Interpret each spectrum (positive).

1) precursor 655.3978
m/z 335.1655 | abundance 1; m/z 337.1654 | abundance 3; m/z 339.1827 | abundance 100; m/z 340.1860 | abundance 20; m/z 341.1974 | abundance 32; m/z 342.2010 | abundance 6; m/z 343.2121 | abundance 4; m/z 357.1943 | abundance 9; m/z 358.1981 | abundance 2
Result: Best ion formula, uncertain: C40H56NaO6+. It comes off at 4.6 min.

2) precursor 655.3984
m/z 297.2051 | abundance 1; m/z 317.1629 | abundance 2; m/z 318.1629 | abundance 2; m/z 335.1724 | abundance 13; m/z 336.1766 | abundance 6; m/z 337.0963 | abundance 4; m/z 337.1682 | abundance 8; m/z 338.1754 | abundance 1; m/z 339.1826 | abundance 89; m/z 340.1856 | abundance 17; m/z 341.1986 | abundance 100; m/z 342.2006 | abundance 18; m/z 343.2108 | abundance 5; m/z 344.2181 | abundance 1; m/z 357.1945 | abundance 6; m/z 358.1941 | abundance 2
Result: Best ion formula, uncertain: C40H56NaO6+. It comes off at 4.6 min.

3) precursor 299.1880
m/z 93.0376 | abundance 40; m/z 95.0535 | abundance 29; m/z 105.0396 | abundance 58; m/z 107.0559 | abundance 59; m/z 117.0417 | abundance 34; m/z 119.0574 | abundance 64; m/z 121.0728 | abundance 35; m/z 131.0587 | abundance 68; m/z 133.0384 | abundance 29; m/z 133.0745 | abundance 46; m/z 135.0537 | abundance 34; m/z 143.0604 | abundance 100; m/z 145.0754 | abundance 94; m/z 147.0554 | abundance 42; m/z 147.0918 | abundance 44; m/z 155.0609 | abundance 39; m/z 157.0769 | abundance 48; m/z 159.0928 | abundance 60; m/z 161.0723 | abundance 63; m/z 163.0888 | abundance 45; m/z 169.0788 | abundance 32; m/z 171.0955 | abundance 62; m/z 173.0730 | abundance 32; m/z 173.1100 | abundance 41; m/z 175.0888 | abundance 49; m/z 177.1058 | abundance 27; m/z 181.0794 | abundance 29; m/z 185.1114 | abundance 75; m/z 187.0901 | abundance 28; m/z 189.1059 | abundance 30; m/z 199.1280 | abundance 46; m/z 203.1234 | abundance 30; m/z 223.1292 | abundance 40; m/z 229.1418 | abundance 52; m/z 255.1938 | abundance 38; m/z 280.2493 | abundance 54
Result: Low-mass fragments fit 155.0609 C10H7N2+, 147.0918 C9H11N2+, 143.0604 C9H7N2+. No formula scored well. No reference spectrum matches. It comes off at 4.7 min.

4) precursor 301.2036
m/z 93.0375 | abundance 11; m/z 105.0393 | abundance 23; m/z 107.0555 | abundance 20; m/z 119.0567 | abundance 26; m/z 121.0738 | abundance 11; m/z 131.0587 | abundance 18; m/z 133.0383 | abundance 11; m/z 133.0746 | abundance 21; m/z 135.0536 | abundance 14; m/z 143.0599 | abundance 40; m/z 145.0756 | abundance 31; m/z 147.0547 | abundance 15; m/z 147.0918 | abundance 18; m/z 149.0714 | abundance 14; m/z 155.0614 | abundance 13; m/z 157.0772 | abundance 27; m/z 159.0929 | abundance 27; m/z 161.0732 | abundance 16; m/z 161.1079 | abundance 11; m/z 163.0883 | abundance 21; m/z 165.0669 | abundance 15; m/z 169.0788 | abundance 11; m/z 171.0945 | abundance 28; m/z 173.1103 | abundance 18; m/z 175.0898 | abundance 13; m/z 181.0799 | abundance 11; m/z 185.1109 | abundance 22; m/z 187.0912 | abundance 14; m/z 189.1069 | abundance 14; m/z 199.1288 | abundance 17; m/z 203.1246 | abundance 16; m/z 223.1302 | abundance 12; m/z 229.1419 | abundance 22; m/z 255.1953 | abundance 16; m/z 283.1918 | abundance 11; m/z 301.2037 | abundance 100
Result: Mass differences fit H2O to 283.1918. Low-mass fragments fit 147.0918 C9H11N2+, 145.0756 C9H9N2+, 143.0599 C9H7N2+. No formula scored well. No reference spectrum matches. It comes off at 4.7 min.

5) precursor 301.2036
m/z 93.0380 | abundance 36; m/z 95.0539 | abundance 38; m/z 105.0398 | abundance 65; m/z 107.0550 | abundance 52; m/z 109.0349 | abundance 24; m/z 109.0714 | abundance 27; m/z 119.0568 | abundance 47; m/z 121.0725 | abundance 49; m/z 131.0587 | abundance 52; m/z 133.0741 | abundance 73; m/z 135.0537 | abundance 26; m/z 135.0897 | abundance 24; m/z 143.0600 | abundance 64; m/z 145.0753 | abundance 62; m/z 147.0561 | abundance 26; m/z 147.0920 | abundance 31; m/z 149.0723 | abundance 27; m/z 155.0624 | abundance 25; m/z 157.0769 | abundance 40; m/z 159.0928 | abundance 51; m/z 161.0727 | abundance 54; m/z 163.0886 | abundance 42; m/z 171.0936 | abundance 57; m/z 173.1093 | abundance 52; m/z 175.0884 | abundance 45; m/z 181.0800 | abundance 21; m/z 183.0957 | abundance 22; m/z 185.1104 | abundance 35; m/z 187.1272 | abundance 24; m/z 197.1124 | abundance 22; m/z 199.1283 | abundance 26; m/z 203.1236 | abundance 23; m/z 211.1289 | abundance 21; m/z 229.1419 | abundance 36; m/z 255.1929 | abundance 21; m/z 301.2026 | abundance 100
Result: Low-mass fragments fit 147.0920 C9H11N2+, 143.0600 C9H7N2+. No formula scored well. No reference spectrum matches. It comes off at 4.8 min.

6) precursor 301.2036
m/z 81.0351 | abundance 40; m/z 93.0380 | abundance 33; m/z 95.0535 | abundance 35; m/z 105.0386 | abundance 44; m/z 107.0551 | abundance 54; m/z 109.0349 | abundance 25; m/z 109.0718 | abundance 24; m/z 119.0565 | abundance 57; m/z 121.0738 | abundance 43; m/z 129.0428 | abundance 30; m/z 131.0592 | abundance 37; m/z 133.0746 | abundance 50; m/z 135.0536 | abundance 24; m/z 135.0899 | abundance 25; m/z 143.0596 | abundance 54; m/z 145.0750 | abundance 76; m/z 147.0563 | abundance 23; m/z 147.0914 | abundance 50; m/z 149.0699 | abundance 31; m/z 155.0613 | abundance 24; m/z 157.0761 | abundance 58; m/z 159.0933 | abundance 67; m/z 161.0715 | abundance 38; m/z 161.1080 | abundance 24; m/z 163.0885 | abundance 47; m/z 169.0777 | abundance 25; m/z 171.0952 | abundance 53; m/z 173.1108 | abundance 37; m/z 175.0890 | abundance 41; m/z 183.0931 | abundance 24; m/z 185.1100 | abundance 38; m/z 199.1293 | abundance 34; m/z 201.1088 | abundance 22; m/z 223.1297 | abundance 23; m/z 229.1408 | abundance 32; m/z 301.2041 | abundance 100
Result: Low-mass fragments fit 157.0761 C10H9N2+, 147.0914 C9H11N2+. No formula scored well. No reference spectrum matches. It comes off at 4.8 min.

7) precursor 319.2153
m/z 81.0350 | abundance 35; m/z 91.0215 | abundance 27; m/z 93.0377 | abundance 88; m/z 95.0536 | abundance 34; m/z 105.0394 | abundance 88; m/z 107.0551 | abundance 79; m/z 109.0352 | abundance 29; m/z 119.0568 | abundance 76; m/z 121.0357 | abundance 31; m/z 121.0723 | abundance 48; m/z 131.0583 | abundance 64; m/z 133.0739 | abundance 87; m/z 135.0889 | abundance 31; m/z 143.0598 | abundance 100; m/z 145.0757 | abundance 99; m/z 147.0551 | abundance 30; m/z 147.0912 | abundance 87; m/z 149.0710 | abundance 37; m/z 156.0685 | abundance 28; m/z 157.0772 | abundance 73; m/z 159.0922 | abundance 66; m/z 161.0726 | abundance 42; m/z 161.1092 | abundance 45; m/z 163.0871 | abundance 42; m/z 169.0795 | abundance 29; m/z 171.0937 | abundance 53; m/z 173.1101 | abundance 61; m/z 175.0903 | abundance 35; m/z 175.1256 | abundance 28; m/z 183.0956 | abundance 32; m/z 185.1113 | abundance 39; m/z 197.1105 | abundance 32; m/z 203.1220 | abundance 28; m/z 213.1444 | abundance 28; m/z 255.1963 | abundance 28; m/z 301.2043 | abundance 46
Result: Mass differences fit H2O to 301.2043. Low-mass fragments fit 159.0922 C10H11N2+, 147.0912 C9H11N2+, 145.0757 C9H9N2+. Often a marker: 159.0922 (tryptophan immonium); isomers are possible. No formula scored well. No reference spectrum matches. It comes off at 4.9 min.

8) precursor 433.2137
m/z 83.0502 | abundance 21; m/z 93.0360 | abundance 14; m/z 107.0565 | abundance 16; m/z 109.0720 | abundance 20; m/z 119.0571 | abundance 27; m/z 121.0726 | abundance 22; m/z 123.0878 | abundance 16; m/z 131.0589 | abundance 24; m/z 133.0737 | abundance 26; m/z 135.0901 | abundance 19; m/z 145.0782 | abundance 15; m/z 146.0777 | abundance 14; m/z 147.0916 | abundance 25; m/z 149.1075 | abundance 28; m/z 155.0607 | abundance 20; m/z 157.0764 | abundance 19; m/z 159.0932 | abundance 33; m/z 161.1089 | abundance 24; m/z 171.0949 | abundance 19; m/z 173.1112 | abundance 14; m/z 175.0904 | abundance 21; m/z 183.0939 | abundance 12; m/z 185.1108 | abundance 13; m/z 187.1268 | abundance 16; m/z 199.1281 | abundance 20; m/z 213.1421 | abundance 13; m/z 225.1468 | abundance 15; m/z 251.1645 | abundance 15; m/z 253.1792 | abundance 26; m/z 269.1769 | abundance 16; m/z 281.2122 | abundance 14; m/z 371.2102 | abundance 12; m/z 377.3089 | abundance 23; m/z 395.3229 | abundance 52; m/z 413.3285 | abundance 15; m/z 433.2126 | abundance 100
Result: Low-mass fragments fit 157.0764 C10H9N2+, 155.0607 C10H7N2+, 149.1075 C9H13N2+, 147.0916 C9H11N2+. No formula scored well. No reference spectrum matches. It comes off at 4.9 min.

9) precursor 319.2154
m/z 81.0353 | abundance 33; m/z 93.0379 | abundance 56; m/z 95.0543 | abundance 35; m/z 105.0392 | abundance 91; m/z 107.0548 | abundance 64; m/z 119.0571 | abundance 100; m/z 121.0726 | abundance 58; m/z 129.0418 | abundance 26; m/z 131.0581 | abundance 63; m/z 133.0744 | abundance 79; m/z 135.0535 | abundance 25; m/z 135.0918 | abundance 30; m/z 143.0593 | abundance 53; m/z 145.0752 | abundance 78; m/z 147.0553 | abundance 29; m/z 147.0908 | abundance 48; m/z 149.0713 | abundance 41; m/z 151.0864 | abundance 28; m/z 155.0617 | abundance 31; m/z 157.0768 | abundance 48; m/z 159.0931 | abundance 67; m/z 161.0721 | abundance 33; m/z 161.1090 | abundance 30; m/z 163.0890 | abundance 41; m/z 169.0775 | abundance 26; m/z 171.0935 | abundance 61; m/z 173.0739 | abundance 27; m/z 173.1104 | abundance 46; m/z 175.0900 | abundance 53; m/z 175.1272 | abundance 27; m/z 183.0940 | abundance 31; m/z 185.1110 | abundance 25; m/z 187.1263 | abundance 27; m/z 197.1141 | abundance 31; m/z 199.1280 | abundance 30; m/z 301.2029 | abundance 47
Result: Low-mass fragments fit 135.0918 C8H11N2+. No formula scored well. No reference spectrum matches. It comes off at 5.0 min.

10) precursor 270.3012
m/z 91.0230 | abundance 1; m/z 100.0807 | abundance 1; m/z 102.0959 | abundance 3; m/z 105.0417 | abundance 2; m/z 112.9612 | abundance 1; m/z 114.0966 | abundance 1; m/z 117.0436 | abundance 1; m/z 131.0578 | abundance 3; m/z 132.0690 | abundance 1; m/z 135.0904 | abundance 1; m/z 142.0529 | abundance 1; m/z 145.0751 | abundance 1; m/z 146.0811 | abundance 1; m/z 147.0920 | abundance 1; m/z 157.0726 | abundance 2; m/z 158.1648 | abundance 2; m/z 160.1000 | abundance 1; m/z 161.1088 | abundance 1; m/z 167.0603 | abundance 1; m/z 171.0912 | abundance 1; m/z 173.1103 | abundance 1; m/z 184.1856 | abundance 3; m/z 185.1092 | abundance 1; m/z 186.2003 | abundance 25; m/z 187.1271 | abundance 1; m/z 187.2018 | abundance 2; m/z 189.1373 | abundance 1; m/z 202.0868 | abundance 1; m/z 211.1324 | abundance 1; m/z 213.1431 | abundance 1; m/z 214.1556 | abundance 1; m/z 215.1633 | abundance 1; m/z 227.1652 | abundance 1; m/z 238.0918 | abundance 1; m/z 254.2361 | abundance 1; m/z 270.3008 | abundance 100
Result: No formula scored well. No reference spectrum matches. It comes off at 5.0 min.

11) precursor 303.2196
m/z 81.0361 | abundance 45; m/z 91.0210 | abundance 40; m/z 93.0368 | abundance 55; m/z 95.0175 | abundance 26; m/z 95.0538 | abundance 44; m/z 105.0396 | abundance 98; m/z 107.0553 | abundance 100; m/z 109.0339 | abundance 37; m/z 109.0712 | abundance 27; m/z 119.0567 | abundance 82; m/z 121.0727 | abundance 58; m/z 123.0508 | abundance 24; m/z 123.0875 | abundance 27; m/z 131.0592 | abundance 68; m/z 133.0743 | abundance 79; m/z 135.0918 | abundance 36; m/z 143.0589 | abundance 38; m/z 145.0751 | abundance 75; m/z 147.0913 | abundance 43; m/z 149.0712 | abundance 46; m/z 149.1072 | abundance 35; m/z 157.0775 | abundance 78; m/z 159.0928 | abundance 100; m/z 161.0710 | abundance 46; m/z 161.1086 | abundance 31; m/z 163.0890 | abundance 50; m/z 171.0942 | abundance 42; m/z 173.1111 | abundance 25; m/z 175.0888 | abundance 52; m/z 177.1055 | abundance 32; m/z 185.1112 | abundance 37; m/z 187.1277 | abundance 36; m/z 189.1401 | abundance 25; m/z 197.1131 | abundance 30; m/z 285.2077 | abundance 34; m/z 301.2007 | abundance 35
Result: Mass differences fit H2O to 285.2077. Low-mass fragments fit 149.1072 C9H13N2+, 135.0918 C8H11N2+. No formula scored well. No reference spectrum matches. It comes off at 5.0 min.

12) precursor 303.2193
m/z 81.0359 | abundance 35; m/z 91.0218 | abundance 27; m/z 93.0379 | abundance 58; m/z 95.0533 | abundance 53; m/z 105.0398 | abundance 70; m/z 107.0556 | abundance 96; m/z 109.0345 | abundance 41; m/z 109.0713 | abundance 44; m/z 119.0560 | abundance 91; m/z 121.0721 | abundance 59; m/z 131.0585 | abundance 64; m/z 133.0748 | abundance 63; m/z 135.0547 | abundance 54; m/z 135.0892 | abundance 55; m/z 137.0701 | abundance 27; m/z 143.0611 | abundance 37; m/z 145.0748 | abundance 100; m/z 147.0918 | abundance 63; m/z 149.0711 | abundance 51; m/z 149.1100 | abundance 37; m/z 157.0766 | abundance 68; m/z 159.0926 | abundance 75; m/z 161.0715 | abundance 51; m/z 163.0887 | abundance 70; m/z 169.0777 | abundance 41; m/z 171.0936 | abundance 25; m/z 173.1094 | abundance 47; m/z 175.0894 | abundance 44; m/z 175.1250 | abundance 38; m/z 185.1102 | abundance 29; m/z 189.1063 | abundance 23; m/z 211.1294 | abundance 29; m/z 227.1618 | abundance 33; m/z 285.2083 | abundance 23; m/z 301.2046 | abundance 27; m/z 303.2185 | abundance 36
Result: Mass differences fit H2O to 285.2083. Low-mass fragments fit 157.0766 C10H9N2+, 147.0918 C9H11N2+. No formula scored well. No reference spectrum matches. It comes off at 5.0 min.

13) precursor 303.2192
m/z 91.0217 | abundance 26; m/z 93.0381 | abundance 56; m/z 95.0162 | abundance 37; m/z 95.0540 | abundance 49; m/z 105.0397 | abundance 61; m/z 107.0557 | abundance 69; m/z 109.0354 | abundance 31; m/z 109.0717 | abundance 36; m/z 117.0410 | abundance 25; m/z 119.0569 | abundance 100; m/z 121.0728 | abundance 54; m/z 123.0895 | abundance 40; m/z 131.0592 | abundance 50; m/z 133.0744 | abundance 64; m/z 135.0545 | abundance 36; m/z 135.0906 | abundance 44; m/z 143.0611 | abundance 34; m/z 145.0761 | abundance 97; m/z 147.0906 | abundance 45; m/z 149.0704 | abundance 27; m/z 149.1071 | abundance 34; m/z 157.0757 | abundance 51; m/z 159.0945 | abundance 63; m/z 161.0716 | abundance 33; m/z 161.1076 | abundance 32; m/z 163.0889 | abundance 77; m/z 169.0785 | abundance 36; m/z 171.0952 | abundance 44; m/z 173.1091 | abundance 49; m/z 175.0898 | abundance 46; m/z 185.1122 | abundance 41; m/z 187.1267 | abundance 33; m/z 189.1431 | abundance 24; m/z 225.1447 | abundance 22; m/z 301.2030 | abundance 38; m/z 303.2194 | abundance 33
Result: Low-mass fragments fit 161.1076 C10H13N2+, 157.0757 C10H9N2+, 149.1071 C9H13N2+, 145.0761 C9H9N2+. No formula scored well. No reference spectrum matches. It comes off at 5.0 min.

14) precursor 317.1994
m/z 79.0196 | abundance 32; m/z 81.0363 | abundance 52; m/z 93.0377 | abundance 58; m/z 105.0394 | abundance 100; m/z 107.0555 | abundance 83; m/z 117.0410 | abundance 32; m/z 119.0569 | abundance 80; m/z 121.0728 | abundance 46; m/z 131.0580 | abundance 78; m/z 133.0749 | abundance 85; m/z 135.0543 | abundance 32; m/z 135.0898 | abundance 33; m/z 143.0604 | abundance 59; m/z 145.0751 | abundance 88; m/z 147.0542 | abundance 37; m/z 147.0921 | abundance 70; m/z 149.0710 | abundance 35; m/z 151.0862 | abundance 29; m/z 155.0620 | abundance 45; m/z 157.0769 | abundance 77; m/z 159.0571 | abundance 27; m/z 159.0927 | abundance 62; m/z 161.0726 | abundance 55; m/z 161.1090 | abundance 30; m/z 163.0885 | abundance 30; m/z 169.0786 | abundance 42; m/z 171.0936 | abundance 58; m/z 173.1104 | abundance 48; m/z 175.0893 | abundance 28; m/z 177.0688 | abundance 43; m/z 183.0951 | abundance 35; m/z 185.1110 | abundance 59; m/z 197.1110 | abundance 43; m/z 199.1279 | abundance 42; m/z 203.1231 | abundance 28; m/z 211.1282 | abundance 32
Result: Low-mass fragments fit 147.0921 C9H11N2+, 143.0604 C9H7N2+. No formula scored well. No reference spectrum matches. It comes off at 5.1 min.

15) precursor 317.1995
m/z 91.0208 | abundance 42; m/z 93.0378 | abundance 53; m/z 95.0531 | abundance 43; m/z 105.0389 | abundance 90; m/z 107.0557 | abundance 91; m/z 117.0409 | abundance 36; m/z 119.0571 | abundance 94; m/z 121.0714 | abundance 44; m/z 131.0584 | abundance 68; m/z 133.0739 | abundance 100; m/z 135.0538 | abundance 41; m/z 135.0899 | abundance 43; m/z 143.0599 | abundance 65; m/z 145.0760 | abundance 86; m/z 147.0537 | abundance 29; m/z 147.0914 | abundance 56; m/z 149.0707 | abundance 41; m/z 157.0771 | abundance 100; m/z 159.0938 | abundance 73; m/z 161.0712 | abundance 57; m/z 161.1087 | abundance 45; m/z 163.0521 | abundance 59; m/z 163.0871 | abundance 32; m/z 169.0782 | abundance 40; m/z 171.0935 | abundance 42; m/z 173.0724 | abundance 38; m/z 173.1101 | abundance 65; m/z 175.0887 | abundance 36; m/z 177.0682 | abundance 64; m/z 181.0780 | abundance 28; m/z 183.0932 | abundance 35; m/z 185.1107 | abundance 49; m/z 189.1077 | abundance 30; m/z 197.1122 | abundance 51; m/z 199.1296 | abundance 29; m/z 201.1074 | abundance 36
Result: Low-mass fragments fit 147.0914 C9H11N2+, 145.0760 C9H9N2+, 143.0599 C9H7N2+. No formula scored well. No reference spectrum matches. It comes off at 5.1 min.

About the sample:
Organism: Sarcophyton glaucum
MS platform: maXis
Latitude and longitude as deposited: 7.54 N, 134.47 E
Extract: dichloromethane-methanol (1:1)
Material: soft coral crude extract
Method: C18 reverse phase, ESI positive, maXis
Setting: West Channel
Strain: S. glaucum clade F
Data set: Sarcophyton coral samples from Palau
